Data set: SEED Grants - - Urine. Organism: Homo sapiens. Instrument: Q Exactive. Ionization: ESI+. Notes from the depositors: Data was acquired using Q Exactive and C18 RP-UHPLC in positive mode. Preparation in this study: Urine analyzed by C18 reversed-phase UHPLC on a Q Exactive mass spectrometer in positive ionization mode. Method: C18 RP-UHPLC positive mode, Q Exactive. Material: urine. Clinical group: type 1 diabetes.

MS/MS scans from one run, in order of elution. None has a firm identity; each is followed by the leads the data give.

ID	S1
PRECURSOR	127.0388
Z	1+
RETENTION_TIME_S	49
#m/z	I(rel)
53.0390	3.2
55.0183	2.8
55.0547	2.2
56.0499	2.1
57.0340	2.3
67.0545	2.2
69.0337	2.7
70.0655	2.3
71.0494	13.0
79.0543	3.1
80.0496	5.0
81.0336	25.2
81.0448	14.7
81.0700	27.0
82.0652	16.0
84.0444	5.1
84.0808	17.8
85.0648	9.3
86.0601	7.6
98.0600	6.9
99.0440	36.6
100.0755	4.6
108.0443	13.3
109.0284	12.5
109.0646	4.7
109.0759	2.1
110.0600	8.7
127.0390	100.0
Neutral losses: H2O to 109.0284, CO to 99.0440, CH2O2 to 81.0336. Low-mass fragments fit 109.0284 C6H5O2+, 99.0440 C5H7O2+, 81.0448 C4H5N2+, 81.0336 C5H5O+, 79.0543 C6H7+, 71.0494 C4H7O+, 69.0337 C4H5O+, 67.0545 C5H7+, 57.0340 C3H5O+, 55.0547 C4H7+, 55.0183 C3H3O+, 53.0390 C4H5+. No formula scored well. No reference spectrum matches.

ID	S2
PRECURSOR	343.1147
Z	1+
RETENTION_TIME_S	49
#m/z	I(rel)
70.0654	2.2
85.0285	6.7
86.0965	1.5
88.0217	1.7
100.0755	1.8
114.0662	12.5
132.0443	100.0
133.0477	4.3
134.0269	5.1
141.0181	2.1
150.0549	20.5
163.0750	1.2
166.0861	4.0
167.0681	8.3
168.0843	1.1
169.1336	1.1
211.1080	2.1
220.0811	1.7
C14H19N2O8+; most likely C14H15NO8 as [M+NH4]+. No structure assigned. Estimated probability 0.83.
Peak assignments: m/z 85.0285 C4H5O2+ | m/z 132.0443 C8H6NO+ | m/z 150.0549 C8H8NO2+
Candidates for C14H15NO8 [M+NH4]+, with the chance of each: O=C1Nc2ccccc2C1OC1OC(C(=O)O)C(O)C(O)C1O (in silico) 0.15 | none of these 0.85

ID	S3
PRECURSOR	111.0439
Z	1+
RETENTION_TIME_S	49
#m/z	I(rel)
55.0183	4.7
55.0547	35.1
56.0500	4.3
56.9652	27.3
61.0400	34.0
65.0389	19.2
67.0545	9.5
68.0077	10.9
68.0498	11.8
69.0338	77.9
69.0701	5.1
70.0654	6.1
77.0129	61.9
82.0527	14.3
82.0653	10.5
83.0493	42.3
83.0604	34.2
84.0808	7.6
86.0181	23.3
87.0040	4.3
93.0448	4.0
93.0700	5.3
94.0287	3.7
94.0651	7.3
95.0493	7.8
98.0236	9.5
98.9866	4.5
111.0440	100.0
C6H7O2+; most likely C6H6O2 as [M+H]+. No structure assigned.

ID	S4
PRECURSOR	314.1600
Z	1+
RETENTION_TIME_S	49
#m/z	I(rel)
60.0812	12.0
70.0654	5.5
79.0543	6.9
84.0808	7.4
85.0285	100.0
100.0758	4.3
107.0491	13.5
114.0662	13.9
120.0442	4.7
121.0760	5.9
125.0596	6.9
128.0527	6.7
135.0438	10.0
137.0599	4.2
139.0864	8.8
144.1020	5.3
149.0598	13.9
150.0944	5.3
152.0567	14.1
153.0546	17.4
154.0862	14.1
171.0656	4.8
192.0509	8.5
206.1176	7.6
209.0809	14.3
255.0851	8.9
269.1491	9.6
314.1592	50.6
Probably CAR 8:3;O2, C15H23NO6, as [M+H]+. Estimated probability 0.71.
Peak assignments: m/z 60.0812 C3H10N+ | m/z 70.0654 C4H8N+ | m/z 79.0543 C6H7+ | m/z 84.0808 C5H10N+ | m/z 85.0285 C4H5O2+ | m/z 100.0758 C5H10NO+ | m/z 107.0491 C7H7O+ | m/z 120.0442 C7H6NO+ | m/z 125.0596 C7H9O2+ | m/z 135.0438 C8H7O2+ | m/z 137.0599 C8H9O2+ | m/z 144.1020 C7H14NO2+ | m/z 149.0598 C9H9O2+ | m/z 153.0546 C8H9O3+ | m/z 154.0862 C8H12NO2+ | m/z 171.0656 C8H11O4+ | m/z 192.0509 C6H10NO6+ | m/z 206.1176 C12H16NO2+ | m/z 209.0809 C11H13O4+ | m/z 255.0851 C12H15O6+ loss of C3H9N | m/z 314.1592 precursor

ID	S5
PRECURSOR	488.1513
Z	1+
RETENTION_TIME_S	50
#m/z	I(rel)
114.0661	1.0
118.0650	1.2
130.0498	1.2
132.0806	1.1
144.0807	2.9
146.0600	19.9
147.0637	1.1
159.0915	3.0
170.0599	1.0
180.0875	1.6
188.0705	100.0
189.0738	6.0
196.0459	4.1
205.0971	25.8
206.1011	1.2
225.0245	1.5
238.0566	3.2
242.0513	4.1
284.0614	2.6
Candidate ion formulas, none certain: C19H26N3O12+ 0.16. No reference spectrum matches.

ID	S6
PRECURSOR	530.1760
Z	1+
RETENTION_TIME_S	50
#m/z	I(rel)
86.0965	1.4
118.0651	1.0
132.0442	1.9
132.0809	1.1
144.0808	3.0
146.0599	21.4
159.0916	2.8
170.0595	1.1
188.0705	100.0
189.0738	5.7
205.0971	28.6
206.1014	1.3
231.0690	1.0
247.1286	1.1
Candidate ion formulas, none certain: C25H28N3O10+ 0.26. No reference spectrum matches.

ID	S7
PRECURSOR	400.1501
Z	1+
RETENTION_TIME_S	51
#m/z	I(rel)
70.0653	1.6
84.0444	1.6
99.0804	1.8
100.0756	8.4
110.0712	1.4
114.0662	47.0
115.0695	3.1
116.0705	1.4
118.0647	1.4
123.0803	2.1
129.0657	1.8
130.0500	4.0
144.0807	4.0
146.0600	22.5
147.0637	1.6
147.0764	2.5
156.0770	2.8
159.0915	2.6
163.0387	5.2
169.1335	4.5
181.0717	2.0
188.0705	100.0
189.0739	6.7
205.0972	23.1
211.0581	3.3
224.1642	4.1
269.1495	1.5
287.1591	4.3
Candidate ion formulas, none certain: C20H22N3O6+ 0.74. Top candidate: [M+H]+ of C20H21N3O6. Assuming C20H22N3O6+: fragments: 205.0972 C11H13N2O2+, 188.0705 C11H10NO2+, 163.0387 C9H7O3+, 146.0600 C9H8NO+, 130.0500 C5H8NO3+, 114.0662 C4H8N3O+, 100.0756 C5H10NO+. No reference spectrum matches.

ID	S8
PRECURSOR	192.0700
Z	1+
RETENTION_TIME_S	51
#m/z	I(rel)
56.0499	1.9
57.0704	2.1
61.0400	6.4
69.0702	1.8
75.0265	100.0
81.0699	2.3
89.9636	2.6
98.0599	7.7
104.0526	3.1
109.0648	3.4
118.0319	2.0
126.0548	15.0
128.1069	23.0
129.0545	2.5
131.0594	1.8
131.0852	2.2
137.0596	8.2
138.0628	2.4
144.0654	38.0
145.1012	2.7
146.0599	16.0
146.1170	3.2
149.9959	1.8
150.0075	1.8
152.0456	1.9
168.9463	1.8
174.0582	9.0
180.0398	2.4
Low-mass fragments fit 144.0654 C6H10NO3+, 128.1069 C7H14NO+, 98.0599 C5H8NO+. No formula scored well. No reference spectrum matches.

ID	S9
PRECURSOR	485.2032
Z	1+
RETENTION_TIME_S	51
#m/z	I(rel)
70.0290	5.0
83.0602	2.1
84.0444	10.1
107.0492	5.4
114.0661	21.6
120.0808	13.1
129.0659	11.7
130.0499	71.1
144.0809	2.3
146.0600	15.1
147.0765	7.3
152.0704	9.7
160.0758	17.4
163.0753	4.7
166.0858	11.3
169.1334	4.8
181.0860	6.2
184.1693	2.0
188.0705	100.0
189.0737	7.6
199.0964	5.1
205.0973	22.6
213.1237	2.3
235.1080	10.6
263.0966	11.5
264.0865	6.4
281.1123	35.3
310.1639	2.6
C24H29N4O7+; most likely C24H28N4O7 as [M+H]+. No structure assigned. Estimated probability 0.74.
Peak assignments: m/z 70.0290 C3H4NO+ | m/z 84.0444 C4H6NO+ | m/z 107.0492 C7H7O+ | m/z 114.0661 C4H8N3O+ | m/z 120.0808 C8H10N+ | m/z 129.0659 C5H9N2O2+ | m/z 130.0499 C5H8NO3+ | m/z 146.0600 C9H8NO+ | m/z 147.0765 C5H11N2O3+ | m/z 152.0704 C8H10NO2+ | m/z 160.0758 C10H10NO+ | m/z 163.0753 C10H11O2+ | m/z 166.0858 C9H12NO2+ | m/z 169.1334 C9H17N2O+ | m/z 181.0860 C10H13O3+ | m/z 188.0705 C11H10NO2+ | m/z 199.0964 C10H15O4+ | m/z 205.0973 C11H13N2O2+ | m/z 235.1080 C12H15N2O3+ | m/z 264.0865 C13H14NO5+ | m/z 281.1123 C13H17N2O5+

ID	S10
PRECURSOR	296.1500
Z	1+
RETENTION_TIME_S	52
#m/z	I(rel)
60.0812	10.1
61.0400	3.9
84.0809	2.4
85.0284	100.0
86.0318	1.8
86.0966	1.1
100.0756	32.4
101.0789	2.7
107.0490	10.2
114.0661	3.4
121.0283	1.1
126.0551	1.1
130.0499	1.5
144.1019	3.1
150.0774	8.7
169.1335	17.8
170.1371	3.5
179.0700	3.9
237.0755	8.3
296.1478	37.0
C15H22NO5+; most likely C15H21NO5 as [M+H]+. No structure assigned. Estimated probability 0.86.
Peak assignments: m/z 60.0812 C3H10N+ | m/z 85.0284 C4H5O2+ | m/z 100.0756 C5H10NO+ | m/z 107.0490 C7H7O+ | m/z 237.0755 C12H13O5+ loss of C3H9N | m/z 296.1478 precursor
Candidates for C15H21NO5 [M+H]+, with the chance of each: 4-hydroxyphenylacetoylcarnitine, C[N+](C)(C)CC(CC(=O)[O-])OC(=O)Cc1ccc(O)cc1 0.26 | none of these 0.74

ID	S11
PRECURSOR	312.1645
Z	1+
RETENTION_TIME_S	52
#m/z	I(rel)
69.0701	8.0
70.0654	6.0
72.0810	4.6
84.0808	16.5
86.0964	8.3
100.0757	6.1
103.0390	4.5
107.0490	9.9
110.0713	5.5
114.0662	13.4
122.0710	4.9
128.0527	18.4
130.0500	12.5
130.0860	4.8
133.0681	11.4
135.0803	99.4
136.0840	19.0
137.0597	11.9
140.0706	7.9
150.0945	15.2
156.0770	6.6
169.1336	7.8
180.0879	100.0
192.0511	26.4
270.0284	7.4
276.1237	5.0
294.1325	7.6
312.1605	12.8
Tentative composition C12H26NO8+. This spectrum alone may not be enough to confirm it.

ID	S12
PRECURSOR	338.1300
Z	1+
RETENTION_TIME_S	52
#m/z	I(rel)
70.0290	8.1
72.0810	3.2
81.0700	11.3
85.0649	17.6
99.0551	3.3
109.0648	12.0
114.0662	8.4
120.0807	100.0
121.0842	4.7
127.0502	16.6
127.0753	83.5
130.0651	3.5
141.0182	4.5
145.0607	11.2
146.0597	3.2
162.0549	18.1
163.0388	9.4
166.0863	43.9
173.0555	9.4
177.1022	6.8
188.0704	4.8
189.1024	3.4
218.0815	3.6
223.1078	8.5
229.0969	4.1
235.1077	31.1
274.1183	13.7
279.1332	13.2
Low-mass fragments fit 173.0555 C6H9N2O4+, 145.0607 C5H9N2O3+, 127.0753 C7H11O2+, 127.0502 C5H7N2O2+, 120.0807 C8H10N+, 114.0662 C4H8N3O+, 109.0648 C7H9O+, 85.0649 C5H9O+, 81.0700 C6H9+, 70.0290 C3H4NO+. Commonly read as 120.0807 (phenylalanine immonium), though other structures fit. No formula scored well. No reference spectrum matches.

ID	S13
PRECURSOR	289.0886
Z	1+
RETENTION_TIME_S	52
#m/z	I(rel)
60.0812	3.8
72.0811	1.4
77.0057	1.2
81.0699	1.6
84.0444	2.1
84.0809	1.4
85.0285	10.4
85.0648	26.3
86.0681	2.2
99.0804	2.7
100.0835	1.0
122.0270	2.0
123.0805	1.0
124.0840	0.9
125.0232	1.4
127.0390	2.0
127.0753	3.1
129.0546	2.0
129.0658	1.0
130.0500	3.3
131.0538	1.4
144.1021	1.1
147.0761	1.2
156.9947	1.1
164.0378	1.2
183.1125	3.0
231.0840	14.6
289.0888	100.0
Low-mass fragments fit 129.0546 C6H9O3+, 127.0753 C7H11O2+, 127.0390 C6H7O3+, 125.0232 C6H5O3+, 99.0804 C6H11O+, 85.0648 C5H9O+, 85.0285 C4H5O2+, 84.0809 C5H10N+, 84.0444 C4H6NO+, 81.0699 C6H9+, 72.0811 C4H10N+, 60.0812 C3H10N+. Commonly read as 85.0285 (the acylcarnitine marker), though other structures fit. No formula scored well. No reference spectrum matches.

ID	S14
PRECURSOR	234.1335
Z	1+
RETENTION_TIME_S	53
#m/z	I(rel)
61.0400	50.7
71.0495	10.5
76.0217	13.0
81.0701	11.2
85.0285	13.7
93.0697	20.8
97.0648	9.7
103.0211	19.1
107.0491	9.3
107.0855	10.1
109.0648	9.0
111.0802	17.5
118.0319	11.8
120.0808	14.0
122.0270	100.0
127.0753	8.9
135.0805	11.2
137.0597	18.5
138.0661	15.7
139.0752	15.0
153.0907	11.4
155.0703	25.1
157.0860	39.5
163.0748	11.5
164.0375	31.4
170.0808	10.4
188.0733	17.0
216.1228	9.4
Composition C10H20NO5+; not identified further. A better scan would help confirm this.

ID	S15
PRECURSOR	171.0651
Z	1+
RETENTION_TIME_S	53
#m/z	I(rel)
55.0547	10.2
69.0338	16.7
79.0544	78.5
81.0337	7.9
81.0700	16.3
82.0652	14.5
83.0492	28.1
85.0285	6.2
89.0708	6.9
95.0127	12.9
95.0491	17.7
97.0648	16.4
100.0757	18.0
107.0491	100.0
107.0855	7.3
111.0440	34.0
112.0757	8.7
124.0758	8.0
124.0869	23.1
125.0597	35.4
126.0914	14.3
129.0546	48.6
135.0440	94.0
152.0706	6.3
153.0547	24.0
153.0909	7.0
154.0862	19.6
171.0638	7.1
[M+H]+ of C8H10O4; best candidate, uncertain: 3,4-dihydroxyphenylglycol, OCC(O)c1ccc(O)c(O)c1. Estimated probability 0.62.
Peak assignments: m/z 55.0547 C4H7+ | m/z 69.0338 C4H5O+ | m/z 79.0544 C6H7+ loss of C2H4O4 | m/z 81.0337 C5H5O+ loss of C3H6O3 | m/z 81.0700 C6H9+ loss of C2H2O4 | m/z 83.0492 C5H7O+ loss of C3H4O3 | m/z 85.0285 C4H5O2+ loss of C4H6O2 | m/z 95.0127 C5H3O2+ loss of C3H8O2 | m/z 95.0491 C6H7O+ loss of C2H4O3 | m/z 97.0648 C6H9O+ loss of C2H2O3 | m/z 107.0491 C7H7O+ loss of CH2O2 + H2O | m/z 111.0440 C6H7O2+ loss of C2H4O2 | m/z 125.0597 C7H9O2+ loss of CH2O2 | m/z 129.0546 C6H9O3+ loss of C2H2O | m/z 135.0440 C8H7O2+ loss of 2 H2O | m/z 153.0547 C8H9O3+ loss of H2O | m/z 171.0638 precursor
Candidates for C8H10O4 [M+H]+, with the chance of each: 3,4-dihydroxyphenylglycol, OCC(O)c1ccc(O)c(O)c1 0.62 | 1,6-Dihydroxy-4-methylcyclohexa-2,4-diene-1-carboxylic acid, CC1=CC(O)C(O)(C(=O)O)C=C1 0.08 | 1,6-dihydroxy-2-methylcyclohexa-2,4-dienecarboxylic acid, CC1=CC=CC(O)C1(O)C(=O)O 0.04 | none of these 0.26

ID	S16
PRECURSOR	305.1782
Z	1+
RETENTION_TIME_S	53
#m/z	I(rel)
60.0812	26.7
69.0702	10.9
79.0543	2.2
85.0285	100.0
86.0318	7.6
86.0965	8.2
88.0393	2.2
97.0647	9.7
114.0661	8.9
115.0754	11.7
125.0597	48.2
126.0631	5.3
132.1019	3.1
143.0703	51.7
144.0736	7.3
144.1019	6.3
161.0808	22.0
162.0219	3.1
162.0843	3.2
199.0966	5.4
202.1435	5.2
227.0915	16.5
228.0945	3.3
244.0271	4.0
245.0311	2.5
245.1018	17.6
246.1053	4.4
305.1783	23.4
Low-mass fragments fit 161.0808 C7H13O4+, 143.0703 C7H11O3+, 115.0754 C6H11O2+, 97.0647 C6H9O+, 86.0965 C5H12N+, 85.0285 C4H5O2+, 69.0702 C5H9+, 60.0812 C3H10N+. Commonly read as 85.0285 (the acylcarnitine marker), though other structures fit. No formula scored well. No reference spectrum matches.

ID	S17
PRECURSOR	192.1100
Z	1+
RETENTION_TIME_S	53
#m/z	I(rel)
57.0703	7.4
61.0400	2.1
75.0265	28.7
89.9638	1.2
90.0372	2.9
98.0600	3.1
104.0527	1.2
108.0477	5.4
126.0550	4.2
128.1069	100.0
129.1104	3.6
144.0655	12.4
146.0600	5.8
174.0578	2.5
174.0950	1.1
Low-mass fragments fit 128.1069 C7H14NO+, 57.0703 C4H9+. No formula scored well. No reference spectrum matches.

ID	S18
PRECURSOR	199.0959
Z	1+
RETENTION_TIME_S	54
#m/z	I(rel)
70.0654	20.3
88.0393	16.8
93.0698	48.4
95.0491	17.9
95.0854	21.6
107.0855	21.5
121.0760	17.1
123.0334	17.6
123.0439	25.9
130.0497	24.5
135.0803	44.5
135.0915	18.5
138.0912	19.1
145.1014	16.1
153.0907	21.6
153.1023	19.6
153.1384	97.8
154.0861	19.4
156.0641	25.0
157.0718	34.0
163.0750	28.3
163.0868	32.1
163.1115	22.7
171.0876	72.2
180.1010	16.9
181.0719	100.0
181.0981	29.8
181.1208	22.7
Neutral losses: 2 H2O to 163.0750, CH2O2 to 153.0907, CH2O2 + H2O to 135.0803. Low-mass fragments fit 154.0861 C8H12NO2+, 153.1023 C8H13N2O+, 145.1014 C11H13+, 138.0912 C8H12NO+, 135.0915 C8H11N2+, 135.0803 C9H11O+, 130.0497 C5H8NO3+, 123.0439 C7H7O2+, 121.0760 C7H9N2+, 107.0855 C8H11+, 95.0854 C7H11+, 95.0491 C6H7O+, 93.0698 C7H9+, 70.0654 C4H8N+. Commonly read as 70.0654 (proline immonium), though other structures fit. No formula scored well. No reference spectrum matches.

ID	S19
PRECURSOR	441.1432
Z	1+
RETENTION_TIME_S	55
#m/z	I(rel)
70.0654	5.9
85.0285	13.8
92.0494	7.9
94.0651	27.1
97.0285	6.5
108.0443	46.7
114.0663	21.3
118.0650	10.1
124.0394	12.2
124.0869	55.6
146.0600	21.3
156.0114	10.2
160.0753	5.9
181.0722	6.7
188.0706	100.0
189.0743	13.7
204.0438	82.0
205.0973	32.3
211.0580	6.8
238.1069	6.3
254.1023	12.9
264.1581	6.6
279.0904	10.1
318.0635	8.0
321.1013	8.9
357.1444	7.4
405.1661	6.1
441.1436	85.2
[M+H]+ of C18H24N4O7S, probably Cc1cc(C)nc(NS(=O)(=O)c2ccc(NC3OC(CO)C(O)C(O)C3O)cc2)n1. Class: Benzene and substituted derivatives. Estimated probability 0.75.
Peak assignments: m/z 70.0654 C4H8N+ | m/z 85.0285 C4H5O2+ | m/z 92.0494 C6H6N+ | m/z 94.0651 C6H8N+ | m/z 97.0285 C5H5O2+ | m/z 108.0443 C6H6NO+ | m/z 114.0663 C4H8N3O+ | m/z 118.0650 C8H8N+ | m/z 124.0394 C6H6NO2+ | m/z 124.0869 C6H10N3+ (*Nc1nc(C)cc(C)n1) | m/z 146.0600 C9H8NO+ | m/z 156.0114 C6H6NO2S+ | m/z 160.0753 C10H10NO+ | m/z 181.0722 C7H9N4O2+ | m/z 188.0706 C11H10NO2+ | m/z 205.0973 C11H13N2O2+ | m/z 211.0580 C14H11S+ | m/z 238.1069 C12H16NO4+ | m/z 254.1023 C12H16NO5+ (*c1ccc(NC2OC(CO)C(O)C(O)C2O)cc1) | m/z 279.0904 C12H15N4O2S+ (*Nc1ccc(S(=O)(=O)Nc2nc(C)cc(C)n2)cc1) | m/z 318.0635 C12H16NO7S+ (*S(=O)(=O)c1ccc(NC2OC(CO)C(O)C(O)C2O)cc1) | m/z 441.1436 precursor
Candidates for C18H24N4O7S [M+H]+, with the chance of each: Cc1cc(C)nc(NS(=O)(=O)c2ccc(NC3OC(CO)C(O)C(O)C3O)cc2)n1 0.75 | none of these 0.25
